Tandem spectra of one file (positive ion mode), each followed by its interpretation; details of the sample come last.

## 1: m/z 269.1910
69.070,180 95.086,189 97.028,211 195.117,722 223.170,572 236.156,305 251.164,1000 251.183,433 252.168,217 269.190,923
The ion is C19H25O+. This scan alone may not settle the call. Eluted at 4.0 min.

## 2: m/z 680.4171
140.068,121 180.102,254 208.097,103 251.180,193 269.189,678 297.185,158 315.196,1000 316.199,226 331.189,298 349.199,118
Best ion formula, uncertain: C40H58NO8+. Eluted at 4.0 min.
Peak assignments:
- 180.102: C10H14NO2+
- 208.097: C11H14NO3+
- 251.180: C19H23+
- 269.189: C19H25O+
- 297.185: C20H25O2+
- 315.196: C20H27O3+
- 331.189: C20H27O4+
- 349.199: C20H29O5+

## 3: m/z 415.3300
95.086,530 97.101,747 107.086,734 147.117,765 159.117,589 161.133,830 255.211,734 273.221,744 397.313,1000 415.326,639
Low-mass fragments fit 161.133 C12H17+, 159.117 C12H15+, 147.117 C11H15+, 107.086 C8H11+, 97.101 C7H13+, 95.086 C7H11+. No formula scored well. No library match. Eluted at 4.0 min.

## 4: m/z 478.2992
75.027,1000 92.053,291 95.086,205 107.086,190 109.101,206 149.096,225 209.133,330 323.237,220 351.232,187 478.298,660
C27H44NO4S+; most likely C27H43NO4S as [M+H]+. No structure assigned. This scan alone may not settle the call. Eluted at 4.1 min.
Peak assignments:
- 75.027: C3H7S+
- 92.053: C3H10NS+
- 95.086: C7H11+
- 107.086: C8H11+
- 109.101: C8H13+
- 149.096: C10H13O+
- 209.133: C16H17+
- 323.237: C23H31O+
- 351.232: C24H31O2+
- 478.298: C27H44NO4S+ (precursor)
Ranked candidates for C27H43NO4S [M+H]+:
- CSCCNC(=O)CCC(C)C1CCC2C3C(=O)CC4CC(O)CCC4(C)C3CC(=O)C12C (in silico) (0.11)
- something else (0.89)

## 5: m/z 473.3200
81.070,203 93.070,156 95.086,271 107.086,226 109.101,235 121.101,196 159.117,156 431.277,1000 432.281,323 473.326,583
C27H46NaO5+; most likely C27H46O5 as [M+Na]+. No structure assigned. Eluted at 4.1 min.
Peak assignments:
- 81.070: C6H9+
- 93.070: C7H9+
- 95.086: C7H11+
- 107.086: C8H11+
- 109.101: C8H13+
- 159.117: C12H15+
- 431.277: C24H40NaO5+
- 473.326: C27H46NaO5+ (precursor)
Ranked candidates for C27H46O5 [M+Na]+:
- CC(C)OC(=O)CCC(C)C1CCC2C3C(O)C(O)C4CC(O)CCC4(C)C3CCC12C (0.14)
- CCCOC(=O)CCC(C)C1CCC2C3C(O)CC4CC(O)CCC4(C)C3CC(O)C12C (0.03)
- something else (0.83)

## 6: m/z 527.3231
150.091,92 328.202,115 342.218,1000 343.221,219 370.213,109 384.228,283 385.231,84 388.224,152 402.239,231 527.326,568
Ranked ion formulas (unconfirmed): C29H43N4O5+ 0.12. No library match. Eluted at 4.1 min.

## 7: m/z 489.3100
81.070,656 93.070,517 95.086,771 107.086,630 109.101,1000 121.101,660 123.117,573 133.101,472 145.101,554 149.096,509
Low-mass fragments fit 145.101 C11H13+, 123.117 C9H15+, 109.101 C8H13+, 107.086 C8H11+, 95.086 C7H11+, 93.070 C7H9+, 81.070 C6H9+. Ranked ion formulas (unconfirmed): C31H41N2O3+ 0.18. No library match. Eluted at 4.1 min.

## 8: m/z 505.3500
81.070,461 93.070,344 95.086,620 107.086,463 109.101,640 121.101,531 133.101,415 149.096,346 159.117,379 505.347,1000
Low-mass fragments fit 159.117 C12H15+, 109.101 C8H13+, 107.086 C8H11+, 95.086 C7H11+, 93.070 C7H9+, 81.070 C6H9+. Ranked ion formulas (unconfirmed): C30H49O6+ 0.29. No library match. Eluted at 4.1 min.

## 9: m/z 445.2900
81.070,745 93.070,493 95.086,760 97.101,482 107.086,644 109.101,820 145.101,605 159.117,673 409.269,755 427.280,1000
Mass differences fit H2O to 427.280, 2 H2O to 409.269. Ranked ion formulas (unconfirmed): C22H41N2O7+ 0.75. If right, neutral C22H40N2O7, [M+H]+. If C22H41N2O7+: fragments: 427.280 C22H39N2O6+, 409.269 C22H37N2O5+, 159.117 C12H15+, 145.101 C11H13+, 109.101 C8H13+, 107.086 C8H11+, 97.101 C7H13+, 95.086 C7H11+, 93.070 C7H9+, 81.070 C6H9+. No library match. Eluted at 4.1 min.

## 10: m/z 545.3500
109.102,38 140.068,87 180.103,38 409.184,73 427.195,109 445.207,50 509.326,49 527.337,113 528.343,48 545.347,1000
Best ion formula, uncertain: C32H49O7+. This scan alone may not settle the call. Eluted at 4.1 min.
Peak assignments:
- 109.102: C8H13+
- 509.326: C32H45O5+
- 527.337: C32H47O6+
- 545.347: C32H49O7+ (precursor)

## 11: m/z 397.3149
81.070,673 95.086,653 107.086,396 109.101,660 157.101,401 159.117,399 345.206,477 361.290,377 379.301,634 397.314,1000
Low-mass fragments fit 159.117 C12H15+, 157.101 C12H13+, 109.101 C8H13+, 107.086 C8H11+, 95.086 C7H11+, 81.070 C6H9+. No formula scored well. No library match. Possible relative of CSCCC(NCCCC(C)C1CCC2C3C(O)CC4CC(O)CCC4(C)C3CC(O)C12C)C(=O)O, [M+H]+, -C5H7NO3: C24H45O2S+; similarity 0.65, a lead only. Eluted at 4.1 min.

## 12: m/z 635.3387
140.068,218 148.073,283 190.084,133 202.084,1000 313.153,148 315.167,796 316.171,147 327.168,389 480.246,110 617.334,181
Best ion formula, uncertain: C33H48N4NaO7+. Eluted at 4.1 min.
Peak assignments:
- 140.068: C5H11NNaO2+
- 148.073: C7H11NNaO+
- 617.334: C33H46N4NaO6+

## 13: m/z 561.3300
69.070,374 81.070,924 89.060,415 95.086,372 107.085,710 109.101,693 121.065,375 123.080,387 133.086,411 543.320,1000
Mass differences fit H2O to 543.320. Low-mass fragments fit 109.101 C8H13+, 107.085 C8H11+, 95.086 C7H11+, 89.060 C4H9O2+, 81.070 C6H9+, 69.070 C5H9+. Possible markers: 89.060 (polyethylene glycol unit). No formula scored well. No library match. Eluted at 4.1 min.

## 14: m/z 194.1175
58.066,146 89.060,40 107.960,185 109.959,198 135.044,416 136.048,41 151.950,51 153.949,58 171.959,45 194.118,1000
C11H16NO2+; most likely C11H15NO2 as [M+H]+. No structure assigned. Eluted at 4.2 min.
Peak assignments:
- 58.066: C3H8N+
- 135.044: C8H7O2+
- 194.118: C11H16NO2+ (precursor)

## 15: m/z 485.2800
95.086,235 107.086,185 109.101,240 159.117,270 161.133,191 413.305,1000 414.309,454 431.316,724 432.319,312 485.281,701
Low-mass fragments fit 161.133 C12H17+, 159.117 C12H15+, 109.101 C8H13+, 107.086 C8H11+, 95.086 C7H11+. No formula scored well. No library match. Eluted at 4.2 min.

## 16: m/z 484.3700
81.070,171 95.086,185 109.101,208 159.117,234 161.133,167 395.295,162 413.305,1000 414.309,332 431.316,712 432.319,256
Low-mass fragments fit 161.133 C12H17+, 159.117 C12H15+, 109.101 C8H13+, 95.086 C7H11+, 81.070 C6H9+. No formula scored well. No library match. Eluted at 4.2 min.

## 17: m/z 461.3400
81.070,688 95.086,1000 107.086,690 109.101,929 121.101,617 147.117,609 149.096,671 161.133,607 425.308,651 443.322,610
Low-mass fragments fit 161.133 C12H17+, 147.117 C11H15+, 109.101 C8H13+, 107.086 C8H11+, 95.086 C7H11+, 81.070 C6H9+. Ranked ion formulas (unconfirmed): C27H45N2O4+ 0.20. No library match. Eluted at 4.2 min.

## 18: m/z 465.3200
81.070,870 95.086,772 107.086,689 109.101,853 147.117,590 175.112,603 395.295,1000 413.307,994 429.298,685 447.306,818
Best ion formula, uncertain: C27H45O6+. Eluted at 4.2 min.
Peak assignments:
- 81.070: C6H9+
- 95.086: C7H11+
- 107.086: C8H11+
- 109.101: C8H13+
- 147.117: C11H15+
- 175.112: C12H15O+
- 429.298: C27H41O4+

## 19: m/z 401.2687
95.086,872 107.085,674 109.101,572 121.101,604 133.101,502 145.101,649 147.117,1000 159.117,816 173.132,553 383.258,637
C25H37O4+; most likely C25H36O4 as [M+H]+. No structure assigned. Eluted at 4.2 min.
Peak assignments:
- 95.086: C7H11+
- 107.085: C8H11+
- 109.101: C8H13+
- 145.101: C11H13+
- 147.117: C11H15+
- 159.117: C12H15+
- 173.132: C13H17+
- 383.258: C25H35O3+

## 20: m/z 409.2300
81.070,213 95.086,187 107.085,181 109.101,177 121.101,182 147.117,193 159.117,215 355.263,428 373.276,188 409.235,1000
Low-mass fragments fit 159.117 C12H15+, 147.117 C11H15+, 109.101 C8H13+, 107.085 C8H11+, 95.086 C7H11+, 81.070 C6H9+. No formula scored well. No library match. Eluted at 4.2 min.

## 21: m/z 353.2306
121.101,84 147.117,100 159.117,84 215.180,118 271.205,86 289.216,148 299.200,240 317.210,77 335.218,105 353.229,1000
Best ion formula, uncertain: C20H33O5+. This scan alone may not settle the call. Eluted at 4.2 min.
Peak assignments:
- 147.117: C11H15+
- 159.117: C12H15+
- 215.180: C16H23+
- 271.205: C19H27O+
- 289.216: C19H29O2+
- 299.200: C20H27O2+
- 317.210: C20H29O3+
- 353.229: C20H33O5+ (precursor)

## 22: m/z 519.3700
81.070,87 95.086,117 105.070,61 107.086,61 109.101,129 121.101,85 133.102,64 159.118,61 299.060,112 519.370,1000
Best ion formula, uncertain: C29H52NaO6+. This scan alone may not settle the call. Eluted at 4.2 min.
Peak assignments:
- 81.070: C6H9+
- 95.086: C7H11+
- 105.070: C8H9+
- 107.086: C8H11+
- 109.101: C8H13+
- 159.118: C12H15+
- 519.370: C29H52NaO6+ (precursor)

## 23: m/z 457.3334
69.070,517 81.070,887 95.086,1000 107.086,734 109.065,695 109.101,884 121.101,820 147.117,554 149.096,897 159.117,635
Best ion formula, uncertain: C29H45O4+. This scan alone may not settle the call. Eluted at 4.2 min.
Peak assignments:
- 69.070: C5H9+
- 81.070: C6H9+
- 95.086: C7H11+
- 107.086: C8H11+
- 109.065: C7H9O+
- 109.101: C8H13+
- 147.117: C11H15+
- 149.096: C10H13O+
- 159.117: C12H15+
Ranked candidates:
- CC(C)=CCCC1=C2C(CC3(C)C2CC(O)C2C4(C)CCC(O)C(C)C4CCC23C)OC1=O as [M+H]+ (0.10)
- 16-Desacetylfusidic acid, CC(C)=CCCC(C(=O)O)=C1C(O)CC2(C)C1CC(O)C1C3(C)CCC(O)C(C)C3CCC12C as [M+H-H2O]+ (0.04)
- something else (0.86)

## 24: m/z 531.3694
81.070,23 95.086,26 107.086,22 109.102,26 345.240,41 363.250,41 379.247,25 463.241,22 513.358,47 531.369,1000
Best ion formula, uncertain: C32H51O6+. This scan alone may not settle the call. Eluted at 4.2 min.
Peak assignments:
- 81.070: C6H9+
- 95.086: C7H11+
- 107.086: C8H11+
- 109.102: C8H13+
- 345.240: C22H33O3+
- 363.250: C22H35O4+
- 379.247: C22H35O5+
- 513.358: C32H49O5+
- 531.369: C32H51O6+ (precursor)

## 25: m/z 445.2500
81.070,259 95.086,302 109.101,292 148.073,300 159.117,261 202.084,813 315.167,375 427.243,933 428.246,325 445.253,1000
Low-mass fragments fit 159.117 C12H15+, 109.101 C8H13+, 95.086 C7H11+, 81.070 C6H9+. No formula scored well. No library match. Eluted at 4.2 min.

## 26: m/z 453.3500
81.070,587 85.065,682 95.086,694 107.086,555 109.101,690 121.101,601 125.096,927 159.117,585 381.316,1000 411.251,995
Low-mass fragments fit 159.117 C12H15+, 109.101 C8H13+, 107.086 C8H11+, 95.086 C7H11+, 81.070 C6H9+. No formula scored well. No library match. Eluted at 4.2 min.

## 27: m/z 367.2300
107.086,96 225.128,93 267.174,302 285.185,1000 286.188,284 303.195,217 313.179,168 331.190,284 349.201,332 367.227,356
C20H32NO5+; most likely C20H28O5 as [M+NH4]+. No structure assigned. The selected precursor is its M+1 isotope peak. Eluted at 4.2 min.

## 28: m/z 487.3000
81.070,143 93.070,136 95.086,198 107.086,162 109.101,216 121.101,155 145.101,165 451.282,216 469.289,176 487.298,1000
Mass differences fit H2O to 469.289, 2 H2O to 451.282. Ranked ion formulas (unconfirmed): C24H43N2O8+ 0.53; C22H48O9P+ 0.15; C26H48O4PS+ 0.09. If right, neutral C24H42N2O8, [M+H]+. If C24H43N2O8+: fragments: 469.289 C24H41N2O7+, 451.282 C24H39N2O6+, 145.101 C11H13+, 109.101 C8H13+, 107.086 C8H11+, 95.086 C7H11+, 93.070 C7H9+, 81.070 C6H9+. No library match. Eluted at 4.3 min.

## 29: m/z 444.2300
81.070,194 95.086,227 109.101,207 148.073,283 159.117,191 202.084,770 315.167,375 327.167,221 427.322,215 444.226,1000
Low-mass fragments fit 159.117 C12H15+, 109.101 C8H13+, 95.086 C7H11+, 81.070 C6H9+. No formula scored well. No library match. Eluted at 4.3 min.

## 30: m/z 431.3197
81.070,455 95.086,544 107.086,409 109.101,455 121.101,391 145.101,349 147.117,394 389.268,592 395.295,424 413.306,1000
Low-mass fragments fit 147.117 C11H15+, 145.101 C11H13+, 109.101 C8H13+, 107.086 C8H11+, 95.086 C7H11+, 81.070 C6H9+. No formula scored well. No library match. Eluted at 4.3 min.

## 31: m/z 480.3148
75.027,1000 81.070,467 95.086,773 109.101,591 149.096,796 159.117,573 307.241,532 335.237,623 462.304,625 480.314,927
Best ion formula, uncertain: C27H46NO4S+. Eluted at 4.3 min.
Peak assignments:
- 75.027: C3H7S+
- 81.070: C6H9+
- 95.086: C7H11+
- 109.101: C8H13+
- 149.096: C10H13O+
- 159.117: C12H15+
- 335.237: C24H31O+
- 462.304: C27H44NO3S+
- 480.314: C27H46NO4S+ (precursor)
Ranked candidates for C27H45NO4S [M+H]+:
- CSCCNC(=O)CCC(C)C1CCC2C3C(=O)C(O)C4CC(O)CCC4(C)C3CCC12C (in silico) (0.10)
- something else (0.90)

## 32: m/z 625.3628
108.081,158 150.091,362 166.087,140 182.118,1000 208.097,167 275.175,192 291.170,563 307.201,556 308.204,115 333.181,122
Best ion formula, uncertain: C34H49N4O7+. Eluted at 4.3 min.
Peak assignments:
- 108.081: C7H10N+
- 150.091: C9H12NO+
- 166.087: C9H12NO2+
- 182.118: C10H16NO2+
- 208.097: C11H14NO3+
- 275.175: C16H23N2O2+
- 291.170: C16H23N2O3+
- 307.201: C17H27N2O3+
- 333.181: C18H25N2O4+

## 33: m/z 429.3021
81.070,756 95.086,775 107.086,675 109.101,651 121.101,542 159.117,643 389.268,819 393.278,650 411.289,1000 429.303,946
The ion is C27H41O4+. This scan alone may not settle the call. Eluted at 4.3 min.
Peak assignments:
- 81.070: C6H9+
- 95.086: C7H11+
- 107.086: C8H11+
- 109.101: C8H13+
- 159.117: C12H15+
- 389.268: C24H37O4+
- 393.278: C27H37O2+
- 411.289: C27H39O3+
- 429.303: C27H41O4+ (precursor)

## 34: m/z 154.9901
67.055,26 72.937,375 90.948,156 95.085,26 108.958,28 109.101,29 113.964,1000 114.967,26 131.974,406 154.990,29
Likely inorganic or metal-containing ion. Eluted at 4.3 min.

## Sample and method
Species: Rattus norvegicus
Acquired on: Q Exactive
This injection: material: feces
Project: ONR RatStudy
